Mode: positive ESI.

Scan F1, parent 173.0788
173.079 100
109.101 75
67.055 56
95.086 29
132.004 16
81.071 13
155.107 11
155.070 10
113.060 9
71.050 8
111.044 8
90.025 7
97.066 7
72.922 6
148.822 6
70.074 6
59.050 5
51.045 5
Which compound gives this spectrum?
Tentative composition C6H14NaO4+. Eluted at 8.6 min.

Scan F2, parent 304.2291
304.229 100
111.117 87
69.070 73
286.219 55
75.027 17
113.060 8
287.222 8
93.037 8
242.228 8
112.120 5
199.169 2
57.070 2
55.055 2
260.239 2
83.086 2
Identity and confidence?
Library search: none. Candidate ion formulas, none certain: C16H34NO2S+ 0.61. The first would be C16H33NO2S as [M+H]+. Assuming C16H34NO2S+: assigned ions: 286.219 C16H32NOS+, 113.060 C6H9O2+, 111.117 C8H15+, 93.037 C3H9OS+, 75.027 C3H7S+, 69.070 C5H9+. Losses from the precursor: H2O to 286.219. Eluted at 8.6 min.

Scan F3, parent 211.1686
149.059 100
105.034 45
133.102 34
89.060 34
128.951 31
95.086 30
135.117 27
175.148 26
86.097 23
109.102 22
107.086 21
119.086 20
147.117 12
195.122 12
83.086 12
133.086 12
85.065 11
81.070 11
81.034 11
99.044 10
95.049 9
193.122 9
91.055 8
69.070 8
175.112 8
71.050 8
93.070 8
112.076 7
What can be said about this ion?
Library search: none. No confident formula. Losses from the precursor: 2 H2O to 175.148. By mass alone: 135.117 C10H15+, 109.102 C8H13+, 107.086 C8H11+, 99.044 C5H7O2+, 95.086 C7H11+, 95.049 C6H7O+, 93.070 C7H9+, 89.060 C4H9O2+, 85.065 C5H9O+, 83.086 C6H11+, 81.070 C6H9+, 81.034 C5H5O+, 71.050 C4H7O+, 69.070 C5H9+. Often a marker: 89.060 (polyethylene glycol unit); isomers are possible. Eluted at 8.7 min.

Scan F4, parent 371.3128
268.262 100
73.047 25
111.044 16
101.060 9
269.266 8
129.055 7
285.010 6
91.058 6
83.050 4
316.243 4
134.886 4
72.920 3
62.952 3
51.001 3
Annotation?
Tentative composition C22H43O4+. A better scan would help confirm this. Eluted at 8.7 min.

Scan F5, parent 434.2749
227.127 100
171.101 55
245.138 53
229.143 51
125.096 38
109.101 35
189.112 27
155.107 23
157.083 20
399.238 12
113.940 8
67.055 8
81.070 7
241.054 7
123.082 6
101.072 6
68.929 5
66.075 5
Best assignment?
Tentative composition C21H40NO8+. Eluted at 8.7 min.
Peaks:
67.055 = C5H7+
81.070 = C6H9+
109.101 = C8H13+
125.096 = C8H13O+
155.107 = C9H15O2+
171.101 = C9H15O3+
189.112 = C9H17O4+
227.127 = C12H19O4+
229.143 = C12H21O4+
245.138 = C12H21O5+
399.238 = C21H35O7+ (H2O + NH3 lost)

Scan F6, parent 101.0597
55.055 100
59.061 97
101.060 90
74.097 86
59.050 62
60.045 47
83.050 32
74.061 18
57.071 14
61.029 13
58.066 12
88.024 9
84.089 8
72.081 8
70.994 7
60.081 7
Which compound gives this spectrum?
Likely 5-valerolactone, O=C1CCCCO1 or a close isomer (C5H8O2, [M+H]+). Eluted at 8.7 min.

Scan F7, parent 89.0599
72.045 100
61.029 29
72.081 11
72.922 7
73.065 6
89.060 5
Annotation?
Composition C4H9O2+; not identified further. A better scan would help confirm this. Some main peaks are unassigned, so the spectrum may be mixed. Eluted at 8.7 min.

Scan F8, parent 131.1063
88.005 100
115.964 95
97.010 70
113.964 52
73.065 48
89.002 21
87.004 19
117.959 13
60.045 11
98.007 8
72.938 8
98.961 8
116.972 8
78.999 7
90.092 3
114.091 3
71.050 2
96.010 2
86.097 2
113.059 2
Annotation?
Ion C7H15O2+, likely [M+H]+ of C7H14O2; structure open. Some main peaks are unassigned, so the spectrum may be mixed. Eluted at 8.7 min.

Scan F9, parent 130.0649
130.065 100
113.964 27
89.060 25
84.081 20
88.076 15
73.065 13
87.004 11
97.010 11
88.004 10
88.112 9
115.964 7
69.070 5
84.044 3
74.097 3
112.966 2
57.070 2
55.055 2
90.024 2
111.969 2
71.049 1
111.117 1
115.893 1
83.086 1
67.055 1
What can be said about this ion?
Tentative composition C9H8N+. The call may need more than this one scan. Eluted at 8.7 min.

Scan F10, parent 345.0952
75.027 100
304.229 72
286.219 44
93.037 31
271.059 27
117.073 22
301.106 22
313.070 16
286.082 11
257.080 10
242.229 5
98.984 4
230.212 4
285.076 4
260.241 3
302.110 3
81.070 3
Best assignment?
Composition C18H17O7+; not identified further. Some main peaks are unassigned, so the spectrum may be mixed. Eluted at 8.7 min.

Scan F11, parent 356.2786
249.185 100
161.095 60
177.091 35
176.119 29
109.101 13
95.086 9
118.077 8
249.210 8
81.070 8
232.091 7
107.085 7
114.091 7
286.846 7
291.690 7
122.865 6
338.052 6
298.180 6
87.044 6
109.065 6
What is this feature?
Ion C20H38NO4+, likely [M+NH4]+ of C20H34O4; structure open. (p = 0.74). Eluted at 8.7 min.
Chance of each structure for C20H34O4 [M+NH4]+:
33% 1,4-bis(2-tert-butylperoxypropan-2-yl)benzene, CC(C)(C)OOC(C)(C)c1ccc(C(C)(C)OOC(C)(C)C)cc1
67% something else
Peaks:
81.070 = C6H9+
87.044 = C4H7O2+
95.086 = C7H11+
107.085 = C8H11+
109.065 = C7H9O+
109.101 = C8H13+
161.095 = C11H13O+
176.119 = C12H16O+•
177.091 = C11H13O2+

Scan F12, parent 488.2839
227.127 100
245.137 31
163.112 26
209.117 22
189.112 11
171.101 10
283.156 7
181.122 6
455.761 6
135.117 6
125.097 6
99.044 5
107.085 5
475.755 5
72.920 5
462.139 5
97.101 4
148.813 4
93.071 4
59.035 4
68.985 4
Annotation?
Tentative composition C24H42NO9+. (p = 0.63). Eluted at 8.7 min.
Peaks:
93.071 = C7H9+
97.101 = C7H13+
99.044 = C5H7O2+
107.085 = C8H11+
125.097 = C8H13O+
135.117 = C10H15+
163.112 = C11H15O+
171.101 = C9H15O3+
181.122 = C11H17O2+
189.112 = C9H17O4+
209.117 = C12H17O3+
227.127 = C12H19O4+

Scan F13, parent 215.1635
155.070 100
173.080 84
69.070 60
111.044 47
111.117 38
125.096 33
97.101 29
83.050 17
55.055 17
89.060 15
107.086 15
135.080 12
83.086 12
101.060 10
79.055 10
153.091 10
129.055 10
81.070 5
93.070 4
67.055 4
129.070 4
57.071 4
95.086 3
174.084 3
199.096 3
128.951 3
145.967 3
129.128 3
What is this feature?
Tentative composition C12H23O3+. (p = 0.56). Eluted at 8.7 min.
Peaks:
55.055 = C4H7+
69.070 = C5H9+
79.055 = C6H7+
81.070 = C6H9+
83.050 = C5H7O+
83.086 = C6H11+
93.070 = C7H9+
97.101 = C7H13+
101.060 = C5H9O2+
107.086 = C8H11+
111.044 = C6H7O2+
111.117 = C8H15+
125.096 = C8H13O+ (C4H10O2 lost)
129.055 = C6H9O3+ (C6H14 lost)
135.080 = C9H11O+ (C3H12O2 lost)
153.091 = C9H13O2+ (C3H10O lost)

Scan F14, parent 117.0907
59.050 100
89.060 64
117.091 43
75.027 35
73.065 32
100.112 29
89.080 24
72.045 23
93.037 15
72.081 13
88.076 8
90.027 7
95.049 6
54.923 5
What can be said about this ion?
Tentative composition C6H13O2+. Possibly formed in the source. (p = 0.76). Eluted at 8.8 min.
Peaks:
59.050 = C3H7O+ (C3H6O lost)
73.065 = C4H9O+ (C2H4O lost)
89.060 = C4H9O2+ (C2H4 lost)
117.091 = precursor

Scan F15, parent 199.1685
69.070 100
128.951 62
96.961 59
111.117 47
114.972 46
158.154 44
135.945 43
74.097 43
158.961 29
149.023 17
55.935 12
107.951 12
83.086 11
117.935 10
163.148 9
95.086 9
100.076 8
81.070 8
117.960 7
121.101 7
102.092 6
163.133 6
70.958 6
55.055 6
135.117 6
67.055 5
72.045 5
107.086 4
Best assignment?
Ion C12H23O2+, likely [M+H]+ of C12H22O2; structure open. Some main peaks are unassigned, so the spectrum may be mixed. Eluted at 8.8 min.

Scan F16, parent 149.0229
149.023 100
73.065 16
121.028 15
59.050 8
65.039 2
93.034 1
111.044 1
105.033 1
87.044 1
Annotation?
Composition C8H5O3+; not identified further. Possibly formed in the source. Eluted at 8.8 min.

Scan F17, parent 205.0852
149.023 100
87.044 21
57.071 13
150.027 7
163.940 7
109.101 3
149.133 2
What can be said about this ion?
Tentatively Monobutyl phthalate, CCCCOC(=O)c1ccccc1C(=O)O (C12H14O4, [M+H-H2O]+). (p = 0.65). Eluted at 8.8 min.
Chance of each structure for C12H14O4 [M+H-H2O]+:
65% Monobutyl phthalate, CCCCOC(=O)c1ccccc1C(=O)O
35% something else
Peaks:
57.071 = C4H9+
87.044 = C4H7O2+
149.023 = C8H5O3+ (C4H8 lost)

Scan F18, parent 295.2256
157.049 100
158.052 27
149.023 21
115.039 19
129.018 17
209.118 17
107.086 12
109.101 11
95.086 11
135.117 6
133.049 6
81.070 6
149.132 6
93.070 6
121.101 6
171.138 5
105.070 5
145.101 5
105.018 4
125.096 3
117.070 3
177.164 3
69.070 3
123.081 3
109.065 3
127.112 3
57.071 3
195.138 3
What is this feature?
Composition C18H31O3+; not identified further. Some main peaks are unassigned, so the spectrum may be mixed. Eluted at 8.8 min.

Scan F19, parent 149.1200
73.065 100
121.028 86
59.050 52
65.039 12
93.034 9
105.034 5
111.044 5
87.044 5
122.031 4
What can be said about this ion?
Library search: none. No confident formula. Eluted at 8.8 min.

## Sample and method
Organisms in the study include: Bacteria, Fungi
MS platform: Q Exactive Plus
Setting: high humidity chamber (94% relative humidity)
Material: building material coupon swab
Project: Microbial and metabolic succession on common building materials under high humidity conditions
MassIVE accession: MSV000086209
